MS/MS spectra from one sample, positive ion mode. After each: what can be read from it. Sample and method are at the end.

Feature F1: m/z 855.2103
{"MZ": [855.210, 355.059, 357.057, 356.060, 299.048, 359.017, 360.020, 429.079, 361.015, 223.043, 372.091, 284.996, 373.089, 721.192], "intensity": [100, 9, 8, 7, 4, 3, 3, 3, 3, 2, 2, 2, 2, 2], "label": ["precursor", "", "C16H14NaO8+", "", "", "", "", "C19H18NaO10+", "C14H10NaO10+", "C5H12NaO8+", "", "", "C17H18NaO8+", ""]}
Call: Tentative composition C42H40NaO18+. A better scan would help confirm this. Confidence 0.82. Retention 7.5 min.

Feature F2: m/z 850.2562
{"MZ": [355.059, 359.019, 299.048, 356.060, 371.091, 223.043, 284.996, 429.081, 357.057, 360.019, 281.035, 341.006, 372.091, 300.049], "intensity": [100, 40, 37, 32, 25, 22, 21, 21, 19, 12, 11, 10, 9, 9], "label": ["", "", "", "", "C23H15O5+", "", "C6H7NO12+•", "C21H17O10+", "", "C12H10NO12+", "C5H13O13+", "", "", ""]}
Call: Tentative composition C42H44NO18+. Another ion of the same compound would help confirm this. Confidence 0.78. Retention 7.6 min.

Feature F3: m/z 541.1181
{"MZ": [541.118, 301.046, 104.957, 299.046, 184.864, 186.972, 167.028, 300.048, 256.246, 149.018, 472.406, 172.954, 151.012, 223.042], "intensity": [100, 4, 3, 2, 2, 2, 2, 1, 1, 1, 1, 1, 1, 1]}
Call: Likely inorganic or metal-containing ion. A better scan would help confirm this. Confidence 0.78. Retention 7.7 min.

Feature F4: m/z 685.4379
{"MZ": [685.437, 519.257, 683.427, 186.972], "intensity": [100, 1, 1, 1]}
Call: Tentative composition C42H63NaO4P+. Another ion of the same compound would help confirm this. Retention 8.2 min.

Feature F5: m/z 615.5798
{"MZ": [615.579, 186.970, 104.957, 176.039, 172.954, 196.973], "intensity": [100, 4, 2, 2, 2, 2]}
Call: Likely inorganic or metal-containing ion. Confidence 0.65. Retention 8.8 min.

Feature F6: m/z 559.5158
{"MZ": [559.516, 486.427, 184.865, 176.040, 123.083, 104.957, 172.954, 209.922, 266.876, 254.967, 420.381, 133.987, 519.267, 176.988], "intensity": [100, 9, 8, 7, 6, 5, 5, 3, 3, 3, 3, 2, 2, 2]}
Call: Likely inorganic or metal-containing ion. A better scan would help confirm this. Confidence 0.78. Retention 9.1 min.

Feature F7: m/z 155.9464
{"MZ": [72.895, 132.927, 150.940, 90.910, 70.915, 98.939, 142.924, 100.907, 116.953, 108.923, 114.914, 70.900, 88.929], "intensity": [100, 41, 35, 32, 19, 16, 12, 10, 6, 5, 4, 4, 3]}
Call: Likely inorganic or metal-containing ion. Confidence 0.80. Retention 9.6 min.

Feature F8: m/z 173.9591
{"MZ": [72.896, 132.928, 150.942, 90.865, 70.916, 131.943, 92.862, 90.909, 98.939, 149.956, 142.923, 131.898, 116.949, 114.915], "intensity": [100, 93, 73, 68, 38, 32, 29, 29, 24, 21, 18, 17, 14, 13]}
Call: Likely inorganic or metal-containing ion. Confidence 0.80. Retention 9.6 min.

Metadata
Instrument: impact HD
Run type: blank
Project: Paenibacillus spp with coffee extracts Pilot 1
